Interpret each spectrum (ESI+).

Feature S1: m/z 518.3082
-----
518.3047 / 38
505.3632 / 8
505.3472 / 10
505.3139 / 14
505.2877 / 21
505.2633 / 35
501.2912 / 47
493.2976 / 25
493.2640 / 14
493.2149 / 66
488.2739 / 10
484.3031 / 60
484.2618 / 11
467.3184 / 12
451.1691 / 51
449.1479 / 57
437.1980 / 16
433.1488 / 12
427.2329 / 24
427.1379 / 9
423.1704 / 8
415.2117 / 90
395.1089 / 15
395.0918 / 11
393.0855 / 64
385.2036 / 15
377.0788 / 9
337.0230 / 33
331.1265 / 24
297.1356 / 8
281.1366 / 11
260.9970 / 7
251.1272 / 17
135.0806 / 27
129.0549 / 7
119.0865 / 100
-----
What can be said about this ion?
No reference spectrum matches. No confident formula. Fragments with one fitting formula: 135.0806 C9H11O+, 129.0549 C6H9O3+, 119.0865 C9H11+. It comes off at 0.9 min.

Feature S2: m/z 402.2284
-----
402.2232 / 5 [C23H32NO5+ precursor]
397.2026 / 10
385.1997 / 14 [C23H29O5+ (loss of NH3)]
369.1839 / 7
313.1201 / 8
290.2696 / 9
251.1278 / 54 [C14H19O4+]
242.2477 / 2
235.1337 / 3
230.2491 / 5
171.1170 / 3
133.0651 / 100 [C9H9O+]
-----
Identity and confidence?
Best ion formula, uncertain: C23H32NO5+. It comes off at 0.9 min.

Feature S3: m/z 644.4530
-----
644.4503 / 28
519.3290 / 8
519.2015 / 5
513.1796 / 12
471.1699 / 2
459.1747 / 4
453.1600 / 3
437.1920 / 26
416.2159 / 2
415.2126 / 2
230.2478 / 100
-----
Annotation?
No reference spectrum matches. Formula candidates: C38H62NO7+, score 0.36. It comes off at 0.8 min.

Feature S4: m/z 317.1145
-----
317.1144 / 39 [C16H22KO4+ precursor]
313.1730 / 3
313.1423 / 27
301.1417 / 38
300.2637 / 22
299.2588 / 3
282.2508 / 4
274.9747 / 2
264.2399 / 3
246.2234 / 2
205.0865 / 22 [C12H13O3+]
149.0237 / 100 [C8H5O3+]
-----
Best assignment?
[M+K]+ of C16H22O4; a weak lead is Dibutyl phthalate, CCCCOC(=O)c1ccccc1C(=O)OCCCC or something close to it. Class: Benzene and substituted derivatives. It comes off at 1.1 min.
Candidates for C16H22O4 [M+K]+, with the chance of each: Dibutyl phthalate, CCCCOC(=O)c1ccccc1C(=O)OCCCC, p=0.68 | Diisobutyl phthalate, CC(C)COC(=O)c1ccccc1C(=O)OCC(C)C, p=0.06 | not listed, p=0.26

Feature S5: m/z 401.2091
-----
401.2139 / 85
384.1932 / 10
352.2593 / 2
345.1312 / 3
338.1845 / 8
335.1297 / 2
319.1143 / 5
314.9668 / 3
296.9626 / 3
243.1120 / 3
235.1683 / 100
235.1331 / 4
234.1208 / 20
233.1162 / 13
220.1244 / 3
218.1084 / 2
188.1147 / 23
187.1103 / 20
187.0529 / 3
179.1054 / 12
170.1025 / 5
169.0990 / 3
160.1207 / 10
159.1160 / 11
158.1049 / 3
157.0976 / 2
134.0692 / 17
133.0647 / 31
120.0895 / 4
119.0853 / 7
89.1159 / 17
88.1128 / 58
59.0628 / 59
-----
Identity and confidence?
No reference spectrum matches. No confident formula. Fragments with one fitting formula: 159.1160 C12H15+, 119.0853 C9H11+, 88.1128 C5H14N+. It comes off at 1.0 min.

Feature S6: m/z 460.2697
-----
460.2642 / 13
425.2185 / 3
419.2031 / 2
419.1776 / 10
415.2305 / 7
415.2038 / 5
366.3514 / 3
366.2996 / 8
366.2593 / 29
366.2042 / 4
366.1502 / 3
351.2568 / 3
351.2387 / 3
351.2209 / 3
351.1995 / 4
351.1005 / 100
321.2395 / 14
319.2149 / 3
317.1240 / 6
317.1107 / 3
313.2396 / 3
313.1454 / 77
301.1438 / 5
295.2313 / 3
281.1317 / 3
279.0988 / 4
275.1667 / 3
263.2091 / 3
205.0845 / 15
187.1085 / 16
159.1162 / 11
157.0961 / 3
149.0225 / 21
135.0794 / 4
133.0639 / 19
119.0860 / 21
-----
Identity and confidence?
Best ion formula, uncertain: C26H38NO6+. A better scan would help confirm this. It comes off at 1.1 min.

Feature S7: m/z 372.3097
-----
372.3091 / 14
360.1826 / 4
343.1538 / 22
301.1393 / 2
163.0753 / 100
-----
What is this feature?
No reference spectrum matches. Formula candidates: C21H42NO4+, score 0.48. It comes off at 0.9 min.

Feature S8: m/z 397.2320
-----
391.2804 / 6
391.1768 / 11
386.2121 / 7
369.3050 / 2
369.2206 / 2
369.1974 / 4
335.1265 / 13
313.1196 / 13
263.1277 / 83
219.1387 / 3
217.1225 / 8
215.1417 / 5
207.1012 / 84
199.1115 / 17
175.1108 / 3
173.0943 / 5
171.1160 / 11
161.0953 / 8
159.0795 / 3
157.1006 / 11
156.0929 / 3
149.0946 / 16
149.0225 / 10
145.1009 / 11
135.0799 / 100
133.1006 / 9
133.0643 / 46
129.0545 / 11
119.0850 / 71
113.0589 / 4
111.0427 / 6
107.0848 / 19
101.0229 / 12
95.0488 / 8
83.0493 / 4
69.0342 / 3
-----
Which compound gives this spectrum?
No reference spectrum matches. No confident formula. Fragments with one fitting formula: 157.1006 C12H13+, 145.1009 C11H13+, 133.1006 C10H13+, 119.0850 C9H11+, 107.0848 C8H11+, 101.0229 C4H5O3+. It comes off at 1.1 min.

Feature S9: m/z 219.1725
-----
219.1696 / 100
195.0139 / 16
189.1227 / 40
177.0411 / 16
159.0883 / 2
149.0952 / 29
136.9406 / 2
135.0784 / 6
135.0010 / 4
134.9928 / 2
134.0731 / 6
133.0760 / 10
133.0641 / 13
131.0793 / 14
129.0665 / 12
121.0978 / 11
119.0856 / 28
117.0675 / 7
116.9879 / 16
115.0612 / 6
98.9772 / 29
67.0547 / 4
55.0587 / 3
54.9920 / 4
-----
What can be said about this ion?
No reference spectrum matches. No confident formula. Fragments with one fitting formula: 119.0856 C9H11+, 67.0547 C5H7+. It comes off at 1.1 min.

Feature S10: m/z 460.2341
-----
443.2089 / 5 [C25H31O7+ (loss of NH3)]
415.2096 / 31 [C24H31O6+ (loss of CH3NO)]
281.1381 / 2
135.0807 / 21 [C9H11O+]
133.0647 / 9 [C9H9O+]
119.0858 / 100 [C9H11+]
117.0705 / 7 [C9H9+]
115.0550 / 4 [C9H7+]
-----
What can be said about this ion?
C25H34NO7+; most likely C25H30O7 as [M+NH4]+. No structure assigned. A better scan would help confirm this. It comes off at 0.8 min.

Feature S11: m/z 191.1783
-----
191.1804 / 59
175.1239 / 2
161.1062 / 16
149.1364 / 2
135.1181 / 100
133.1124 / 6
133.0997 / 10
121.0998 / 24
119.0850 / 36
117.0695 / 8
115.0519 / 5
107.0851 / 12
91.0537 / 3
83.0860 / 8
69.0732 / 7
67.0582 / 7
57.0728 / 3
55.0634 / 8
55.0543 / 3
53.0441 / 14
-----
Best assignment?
The ion is C14H23+. A better scan would help confirm this. It comes off at 0.9 min.

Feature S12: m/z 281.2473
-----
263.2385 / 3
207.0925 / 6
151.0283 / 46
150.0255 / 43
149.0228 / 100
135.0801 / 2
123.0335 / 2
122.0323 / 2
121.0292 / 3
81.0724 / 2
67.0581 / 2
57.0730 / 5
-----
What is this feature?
Best ion formula, uncertain: C18H33O2+. Another ion of the same compound would help confirm this. Some main peaks are unassigned, so the spectrum may be mixed. It comes off at 1.1 min.

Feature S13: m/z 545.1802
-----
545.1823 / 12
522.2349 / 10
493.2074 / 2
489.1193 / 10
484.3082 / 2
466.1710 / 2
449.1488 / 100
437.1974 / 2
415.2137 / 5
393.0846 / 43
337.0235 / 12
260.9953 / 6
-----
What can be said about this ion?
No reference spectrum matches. Formula candidates: C23H33N2O11S+, score 0.13. It comes off at 0.9 min.

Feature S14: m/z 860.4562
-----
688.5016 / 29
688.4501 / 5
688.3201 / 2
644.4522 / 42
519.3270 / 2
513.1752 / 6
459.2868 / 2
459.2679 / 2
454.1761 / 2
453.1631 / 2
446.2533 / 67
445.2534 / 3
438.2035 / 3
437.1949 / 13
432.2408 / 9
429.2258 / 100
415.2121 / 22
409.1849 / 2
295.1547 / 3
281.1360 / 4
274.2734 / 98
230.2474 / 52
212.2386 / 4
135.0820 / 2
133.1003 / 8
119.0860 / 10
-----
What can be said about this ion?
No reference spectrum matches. No confident formula. Fragments with one fitting formula: 133.1003 C10H13+, 119.0860 C9H11+. It comes off at 0.8 min.

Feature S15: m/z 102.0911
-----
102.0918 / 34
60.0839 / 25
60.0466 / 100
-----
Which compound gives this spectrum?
Best ion formula, uncertain: C5H12NO+. Some main peaks are unassigned, so the spectrum may be mixed. It comes off at 1.2 min.

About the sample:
Source: Mus musculus
Material: retinal tissue
Time: 1 year old
Genotype: Abca1/Abcg1 double knockout, cone specific
Study: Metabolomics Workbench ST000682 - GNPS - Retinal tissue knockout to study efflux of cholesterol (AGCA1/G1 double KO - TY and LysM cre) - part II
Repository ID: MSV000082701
